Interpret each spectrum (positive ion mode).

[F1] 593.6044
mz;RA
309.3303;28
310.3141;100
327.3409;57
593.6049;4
Likely CCCCCCCCCCCCCCCCCC(=O)NCCNC(=O)CCCCCCCCCCCCCCCCC or a close isomer (C38H76N2O2, [M+H]+). tR 4127 s.
Annotated peaks: 593.6049 = C38H77N2O2+ (precursor) | 327.3409 = C20H43N2O+ | 310.3141 = C20H40NO+ | 309.3303 = C20H41N2+
Candidates for C38H76N2O2 [M+H]+, with the chance of each: CCCCCCCCCCCCCCCCCC(=O)NCCNC(=O)CCCCCCCCCCCCCCCCC, p=75% | something else, p=25%

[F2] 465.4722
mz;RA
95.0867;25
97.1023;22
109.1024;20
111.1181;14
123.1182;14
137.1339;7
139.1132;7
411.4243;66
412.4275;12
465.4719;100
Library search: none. Tentative formulas, best first: C31H61O2+ (100% of fragment height). If C31H61O2+: peaks explained: 411.4243 C27H55O2+, 139.1132 C9H15O+, 137.1339 C10H17+, 123.1182 C9H15+, 111.1181 C8H15+, 109.1024 C8H13+, 97.1023 C7H13+, 95.0867 C7H11+. tR 4126 s.

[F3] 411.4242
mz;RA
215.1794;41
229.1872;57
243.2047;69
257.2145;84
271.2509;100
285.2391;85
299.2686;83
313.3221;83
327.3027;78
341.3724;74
Tentative composition C27H55O2+. This scan alone may not settle the call. Much of the strong signal is not assigned to this ion. tR 4131 s.

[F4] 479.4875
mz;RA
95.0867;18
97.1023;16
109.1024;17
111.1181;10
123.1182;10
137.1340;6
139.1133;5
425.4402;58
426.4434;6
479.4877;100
Tentative composition C32H63O2+. tR 4162 s.
Annotated peaks: 479.4877 = C32H63O2+ (precursor) | 425.4402 = C28H57O2+ (loss of C4H6) | 139.1133 = C9H15O+ | 137.1340 = C10H17+ | 123.1182 = C9H15+ | 111.1181 = C8H15+ | 109.1024 = C8H13+ | 97.1023 = C7H13+ | 95.0867 = C7H11+

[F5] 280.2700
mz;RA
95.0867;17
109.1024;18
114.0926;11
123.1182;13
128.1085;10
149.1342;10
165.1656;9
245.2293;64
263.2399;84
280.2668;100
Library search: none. No formula scored well. tR 4163 s.

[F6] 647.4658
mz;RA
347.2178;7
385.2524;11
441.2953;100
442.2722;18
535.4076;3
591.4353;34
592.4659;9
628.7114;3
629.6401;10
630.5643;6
[M+H]+ of C42H63O3P, probably Irgafos 168, CC(C)(C)c1ccc(OP(Oc2ccc(C(C)(C)C)cc2C(C)(C)C)Oc2ccc(C(C)(C)C)cc2C(C)(C)C)c(C(C)(C)C)c1. tR 4154 s.
Candidates for C42H63O3P [M+H]+, with the chance of each: Irgafos 168, CC(C)(C)c1ccc(OP(Oc2ccc(C(C)(C)C)cc2C(C)(C)C)Oc2ccc(C(C)(C)C)cc2C(C)(C)C)c(C(C)(C)C)c1, p=77% | something else, p=23%

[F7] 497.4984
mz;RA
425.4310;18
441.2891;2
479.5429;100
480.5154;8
Tentative composition C32H65O3+. This scan alone may not settle the call. Much of the strong signal is not assigned to this ion. tR 4167 s.

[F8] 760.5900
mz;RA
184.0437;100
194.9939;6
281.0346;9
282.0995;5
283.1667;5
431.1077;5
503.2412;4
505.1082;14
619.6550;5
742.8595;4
A weak lead: PA 39:2, C42H79O8P, [M+NH4]+. tR 4162 s.

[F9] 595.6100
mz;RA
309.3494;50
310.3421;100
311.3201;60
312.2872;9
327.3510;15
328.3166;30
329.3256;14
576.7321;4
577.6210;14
Tentative composition C38H77N2O2+. The selected precursor is its M+2 isotope peak. tR 4134 s.

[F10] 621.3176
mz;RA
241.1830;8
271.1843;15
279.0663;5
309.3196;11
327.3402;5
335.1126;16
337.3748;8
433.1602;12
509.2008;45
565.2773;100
Ion formula C33H51O7P2+; adduct and structure open. This scan alone may not settle the call. Much of the strong signal is not assigned to this ion. tR 4146 s.

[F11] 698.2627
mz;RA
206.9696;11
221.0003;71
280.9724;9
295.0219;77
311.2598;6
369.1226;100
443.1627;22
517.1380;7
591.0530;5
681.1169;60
Reads as siloxane background ion. This scan alone may not settle the call. tR 4146 s.

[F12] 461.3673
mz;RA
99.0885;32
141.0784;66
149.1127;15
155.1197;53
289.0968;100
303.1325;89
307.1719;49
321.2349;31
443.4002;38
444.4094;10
Tentative composition C29H49O4+. This scan alone may not settle the call. Much of the strong signal is not assigned to this ion. tR 4141 s.

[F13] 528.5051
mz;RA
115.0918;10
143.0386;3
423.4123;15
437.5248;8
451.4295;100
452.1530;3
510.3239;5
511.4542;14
Tentative composition C32H66NO4+. This scan alone may not settle the call. Much of the strong signal is not assigned to this ion. tR 4153 s.

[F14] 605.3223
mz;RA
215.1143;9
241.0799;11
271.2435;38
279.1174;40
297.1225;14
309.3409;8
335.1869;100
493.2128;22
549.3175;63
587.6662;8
Tentative composition C33H51O6P2+. This scan alone may not settle the call. tR 4118 s.

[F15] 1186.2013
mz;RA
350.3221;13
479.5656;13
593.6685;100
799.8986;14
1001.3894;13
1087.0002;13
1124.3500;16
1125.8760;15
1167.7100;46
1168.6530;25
Tentative composition C76H153N4O4+. Another ion of the same compound would help confirm this. tR 4135 s.

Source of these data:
Organism or sample type: Mus musculus
MS platform: LTQ Orbitrap Velos
Preparation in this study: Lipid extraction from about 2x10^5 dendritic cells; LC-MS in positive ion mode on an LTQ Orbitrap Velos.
This injection: material: dendritic cells; time: 12 h; method: lipidomics, positive mode, LTQ Orbitrap Velos; treatment: West Nile virus wild type (WNV-NY)
Study: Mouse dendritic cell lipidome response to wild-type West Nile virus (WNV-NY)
